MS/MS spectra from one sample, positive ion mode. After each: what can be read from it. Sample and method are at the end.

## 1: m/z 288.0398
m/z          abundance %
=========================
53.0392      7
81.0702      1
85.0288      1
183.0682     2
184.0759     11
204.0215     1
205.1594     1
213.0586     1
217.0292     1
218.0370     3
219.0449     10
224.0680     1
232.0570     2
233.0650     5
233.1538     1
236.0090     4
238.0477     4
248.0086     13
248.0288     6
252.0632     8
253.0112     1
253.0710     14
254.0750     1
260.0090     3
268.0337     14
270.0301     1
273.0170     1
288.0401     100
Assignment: Neutral losses: HF to 268.0337, C2H4 to 260.0090, HCl to 252.0632. Fragments with one fitting formula: 85.0288 C4H5O2+, 53.0392 C4H5+. Tentative formulas, best first: C13H10ClF3NO+ (86% of fragment height). Retention time: 3.9 min.

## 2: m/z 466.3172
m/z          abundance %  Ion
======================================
76.0396      22           C2H6NO2+
85.0286      9            C4H5O2+
85.0650      6            C5H9O+
107.0856     6            C8H11+
133.1013     6            C10H13+
147.1169     7            C11H15+
158.0814     13           C7H12NO3+
159.1171     11           C12H15+
161.1327     5            C12H17+
185.1328     5            C14H17+
199.1483     9            C15H19+
209.1329     15           C16H17+
211.1481     8            C16H19+
213.1641     12           C16H21+
225.1642     8            C17H21+
227.1436     13           C16H19O+
227.1790     6            C17H23+
241.1589     6            C17H21O+
243.1746     5            C17H23O+
272.0449     9
290.0570     19
291.1201     100
319.2421     23           C24H31+
337.2526     38           C24H33O+
406.1768     5
412.2851     48           C26H38NO3+ loss of 3 H2O
413.2886     6
430.2957     24           C26H40NO4+ loss of 2 H2O
Assignment: Ion formula C26H44NO6+; adduct and structure open. Confidence 1.00. Retention time: 3.8 min.

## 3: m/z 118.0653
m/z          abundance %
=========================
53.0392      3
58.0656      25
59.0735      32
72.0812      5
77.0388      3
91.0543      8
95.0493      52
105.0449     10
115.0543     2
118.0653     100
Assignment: Ion formula C8H8N+; adduct and structure open. Retention time: 4.2 min.

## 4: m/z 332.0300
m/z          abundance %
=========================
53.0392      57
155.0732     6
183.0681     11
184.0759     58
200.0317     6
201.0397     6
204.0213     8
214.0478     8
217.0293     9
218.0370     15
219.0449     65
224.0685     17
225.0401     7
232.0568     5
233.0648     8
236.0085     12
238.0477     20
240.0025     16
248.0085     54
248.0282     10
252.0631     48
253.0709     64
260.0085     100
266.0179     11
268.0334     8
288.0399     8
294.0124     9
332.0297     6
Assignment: Neutral losses: HPO3 to 252.0631. Fragments with one fitting formula: 53.0392 C4H5+. Tentative formulas, best first: C12H15ClN3O2S2+ (93% of fragment height). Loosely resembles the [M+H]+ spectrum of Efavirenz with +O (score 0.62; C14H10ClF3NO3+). Retention time: 3.8 min.

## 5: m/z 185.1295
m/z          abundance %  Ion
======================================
83.0857      4            C6H11+
84.9599      9
98.0601      7            C5H8NO+ loss of C4H9NO
100.0758     6            C5H10NO+ loss of C4H7NO
107.0856     4            C8H11+ loss of CH6N2O2
125.1074     24           C7H13N2+ loss of C2H4O2
126.0914     100          C7H12NO+ loss of C2H5NO
143.1180     14           C7H15N2O+ loss of C2H2O
185.1288     18           precursor
Assignment: C9H17N2O2+; most likely C9H16N2O2 as [M+H]+. No structure assigned. Confidence 0.87. Retention time: 4.1 min.
Ranked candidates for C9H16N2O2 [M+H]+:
- N-[3-(2-oxopyrrolidin-1-yl)propyl]acetamide, CC(=O)NCCCN1CCCC1=O, p=0.43
- none of these, p=0.57

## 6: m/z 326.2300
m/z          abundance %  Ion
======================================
60.0813      7            C3H10N+
67.0547      9            C5H7+
69.0703      6            C5H9+
81.0702      18           C6H9+
85.0286      100          C4H5O2+
86.0966      12           C5H12N+
93.0700      9            C7H9+
95.0857      17           C7H11+
99.0442      96           C5H7O2+
107.0857     9            C8H11+
109.1014     14           C8H13+
119.0856     8            C9H11+
121.1013     6            C9H13+
129.0655     9
130.0500     19           C5H8NO3+
131.0856     7            C10H11+
132.1023     7            C6H14NO2+
133.1013     10           C10H13+
135.1167     7            C10H15+
137.1325     6            C10H17+
147.0765     11
151.1122     6            C10H15O+
161.1330     7            C12H17+
165.1275     10           C11H17O+
267.1589     28           C15H23O4+ loss of C3H9N
273.1847     9            C18H25O2+ loss of 2 H2O + NH3
289.1794     7
326.2328     55           precursor
Assignment: Ion formula probably C18H32NO4+. Confidence 0.79. Retention time: 3.9 min.

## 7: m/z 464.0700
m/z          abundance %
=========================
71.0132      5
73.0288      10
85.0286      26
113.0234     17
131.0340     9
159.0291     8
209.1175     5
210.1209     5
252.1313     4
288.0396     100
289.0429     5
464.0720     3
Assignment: Fragments with one fitting formula: 113.0234 C5H5O3+, 85.0286 C4H5O2+, 73.0288 C3H5O2+, 71.0132 C3H3O2+. Tentative formulas, best first: C15H19N3O12P+ (96% of fragment height). Retention time: 3.9 min.

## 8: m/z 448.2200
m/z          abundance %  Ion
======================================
95.0856      5            C7H11+
107.0856     3
149.0598     5            C9H9O2+
173.1326     6            C13H17+
191.1431     10           C13H19O+
193.1587     4
195.1380     9            C12H19O2+
219.1382     11           C14H19O2+
237.1487     100          C14H21O3+
238.1520     6
255.1590     11           C14H23O4+
Assignment: C20H34NO10+; most likely C20H30O10 as [M+NH4]+. No structure assigned. Confidence 0.84. Retention time: 3.7 min.

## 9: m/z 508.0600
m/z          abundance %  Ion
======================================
71.0131      20           C3H3O2+
73.0288      40           C3H5O2+
85.0286      96           C4H5O2+
99.0077      8            C4H3O3+
101.0234     10           C4H5O3+
103.0390     11           C4H7O3+
113.0234     63           C5H5O3+
131.0340     32           C5H7O4+
141.0183     22           C6H5O4+
159.0290     29           C6H7O5+
184.0758     19           C12H10NO+
217.0292     10
218.0370     11           C12H9ClNO+
219.0447     17
233.0647     20
236.0086     7
238.0474     10
248.0085     73
248.0286     21
252.0630     13
253.0707     20           C12H13O6+
260.0081     15
268.0334     53
286.0239     12           C13H8ClF3NO+
288.0394     54
294.0124     14
314.0185     20
332.0294     100
Assignment: C20H18ClF3NO9+; most likely C20H17ClF3NO9 as [M+H]+. No structure assigned. Confidence 0.86. Retention time: 4.0 min.
Ranked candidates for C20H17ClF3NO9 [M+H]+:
- O=C1Nc2c(OC3OC(C(=O)O)C(O)C(O)C3O)cc(Cl)cc2C(C#CC2CC2)(C(F)(F)F)O1, p=0.47
- O=C1Nc2cc(OC3OC(C(=O)O)C(O)C(O)C3O)c(Cl)cc2C(C#CC2CC2)(C(F)(F)F)O1 (in silico), p=0.03
- none of these, p=0.50

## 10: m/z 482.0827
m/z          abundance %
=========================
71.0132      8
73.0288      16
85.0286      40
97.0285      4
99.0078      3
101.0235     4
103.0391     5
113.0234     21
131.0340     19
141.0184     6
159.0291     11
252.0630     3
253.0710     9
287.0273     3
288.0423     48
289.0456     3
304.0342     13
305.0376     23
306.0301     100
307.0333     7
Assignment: Fragments with one fitting formula: 113.0234 C5H5O3+, 85.0286 C4H5O2+, 73.0288 C3H5O2+, 71.0132 C3H3O2+. Tentative formulas, best first: C22H16N3O10+ (100% of fragment height). Retention time: 3.5 min.

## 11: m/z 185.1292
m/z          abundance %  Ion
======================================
83.0857      4            C6H11+
84.9599      7
93.0700      3
98.0602      6            C5H8NO+ loss of C4H9NO
100.0758     7            C5H10NO+ loss of C4H7NO
107.0857     4            C8H11+ loss of CH6N2O2
121.1013     4
125.1075     25           C7H13N2+ loss of C2H4O2
126.0915     100          C7H12NO+ loss of C2H5NO
143.1181     14           C7H15N2O+ loss of C2H2O
149.0965     3
185.1290     20           precursor
Assignment: Tentatively N-[3-(2-oxopyrrolidin-1-yl)propyl]acetamide, CC(=O)NCCCN1CCCC1=O or a related isomer (C9H16N2O2, [M+H]+). Class: Pyrrolidines. Confidence 0.52. Retention time: 3.9 min.
Ranked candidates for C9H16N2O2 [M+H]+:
- N-[3-(2-oxopyrrolidin-1-yl)propyl]acetamide, CC(=O)NCCCN1CCCC1=O, p=0.46
- none of these, p=0.54

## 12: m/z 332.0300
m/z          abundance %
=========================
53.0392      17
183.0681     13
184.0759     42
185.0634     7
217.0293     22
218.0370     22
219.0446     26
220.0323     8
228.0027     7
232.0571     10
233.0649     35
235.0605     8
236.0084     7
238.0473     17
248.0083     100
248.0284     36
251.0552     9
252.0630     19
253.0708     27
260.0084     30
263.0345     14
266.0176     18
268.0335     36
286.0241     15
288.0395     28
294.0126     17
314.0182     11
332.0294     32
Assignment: Neutral losses: CO2 to 288.0395, CH2O2 to 286.0241. Fragments with one fitting formula: 53.0392 C4H5+. Retention time: 3.9 min.

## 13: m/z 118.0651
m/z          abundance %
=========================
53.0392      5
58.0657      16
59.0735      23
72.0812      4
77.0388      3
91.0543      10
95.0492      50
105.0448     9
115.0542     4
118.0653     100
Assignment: Ion formula C8H8N+; adduct and structure open. Retention time: 3.7 min.

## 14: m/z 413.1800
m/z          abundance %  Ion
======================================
81.0701      4
85.0286      3
95.0857      4            C7H11+
135.0805     4            C9H11O+
177.1278     3
179.1433     61           C12H19O+
191.1433     6            C13H19O+
193.1589     4            C13H21O+
195.1380     21           C12H19O2+
219.1384     20           C14H19O2+
237.1487     100          C14H21O3+
238.1521     4
413.1797     8            precursor
Assignment: Ion formula probably C18H30NaO9+. Another ion of the same compound would help confirm this. Confidence 0.59. Retention time: 3.7 min.

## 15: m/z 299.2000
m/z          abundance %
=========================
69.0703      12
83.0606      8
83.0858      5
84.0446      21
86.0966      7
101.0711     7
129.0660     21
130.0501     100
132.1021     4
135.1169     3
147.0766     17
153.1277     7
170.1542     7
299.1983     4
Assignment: Fragments with one fitting formula: 153.1277 C10H17O+, 86.0966 C5H12N+, 84.0446 C4H6NO+, 83.0606 C4H7N2+, 69.0703 C5H9+. Commonly read as 84.0446 (glutamate or glutamine fragment), though other structures fit. Retention time: 3.8 min.

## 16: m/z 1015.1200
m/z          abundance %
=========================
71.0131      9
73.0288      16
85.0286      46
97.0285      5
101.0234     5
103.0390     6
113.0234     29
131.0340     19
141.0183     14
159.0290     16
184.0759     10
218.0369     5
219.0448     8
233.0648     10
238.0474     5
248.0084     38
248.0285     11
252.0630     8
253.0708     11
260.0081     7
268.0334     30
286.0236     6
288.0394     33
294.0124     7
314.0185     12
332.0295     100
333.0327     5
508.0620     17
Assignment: Fragments with one fitting formula: 113.0234 C5H5O3+, 103.0390 C4H7O3+, 85.0286 C4H5O2+, 73.0288 C3H5O2+, 71.0131 C3H3O2+. Retention time: 4.0 min.

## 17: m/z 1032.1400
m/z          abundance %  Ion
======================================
71.0132      7            C3H3O2+
73.0288      13           C3H5O2+
85.0286      36           C4H5O2+
97.0286      4            C5H5O2+
103.0390     5            C4H7O3+
113.0234     21           C5H5O3+
131.0340     18           C5H7O4+
141.0183     11           C6H5O4+
159.0291     14           C6H7O5+
184.0758     6            C12H10NO+
218.0369     4
219.0448     8
233.0650     7
238.0478     4
248.0083     29
248.0285     8
252.0630     6
253.0710     9
260.0081     6
268.0335     27
286.0237     6
288.0394     29
294.0125     6
314.0186     10
332.0296     100
333.0326     5
508.0620     60
509.0650     4
Assignment: C40H38Cl2F6N3O18+; most likely C20H17ClF3NO9 as [2M+NH4]+. No structure assigned. Another ion of the same compound would help confirm this. Confidence 0.72. Retention time: 4.0 min.

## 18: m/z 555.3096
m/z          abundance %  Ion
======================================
60.0813      23           C3H10N+
67.0546      13           C5H7+
79.0545      11           C6H7+
81.0701      15           C6H9+
84.0445      13           C4H6NO+
85.0286      100          C4H5O2+
88.0394      9            C3H6NO2+
91.0545      10           C7H7+
93.0700      14           C7H9+
95.0857      14           C7H11+
105.0701     8            C8H9+
107.0857     11           C8H11+
109.1013     7            C8H13+
119.0857     8            C9H11+
121.1010     12           C9H13+
122.0271     25           C3H8NO2S+
130.0500     73           C5H8NO3+
130.0863     21           C6H12NO2+
133.1011     11           C10H13+
144.1020     16           C7H14NO2+
147.1166     9            C11H15+
164.0378     7            C5H10NO3S+
189.1641     6            C14H21+
213.1638     7            C16H21+
343.2645     6            C23H35O2+
379.2443     11
514.0468     17
555.3101     93           precursor
Assignment: Ion formula probably C28H47N2O7S+. Another ion of the same compound would help confirm this. Confidence 0.62. Retention time: 4.1 min.

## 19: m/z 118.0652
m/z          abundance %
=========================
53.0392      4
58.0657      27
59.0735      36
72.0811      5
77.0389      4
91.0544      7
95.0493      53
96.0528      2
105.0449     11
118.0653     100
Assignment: Ion formula C8H8N+; adduct and structure open. Retention time: 4.1 min.

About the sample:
Source: Homo sapiens
MS platform: Q Exactive
Material: urine
Method: C18 positive ESI, Q Exactive
Extract: methanol
Clinical group: healthy
Dataset: Amerindians UrbanizationGradient
MassIVE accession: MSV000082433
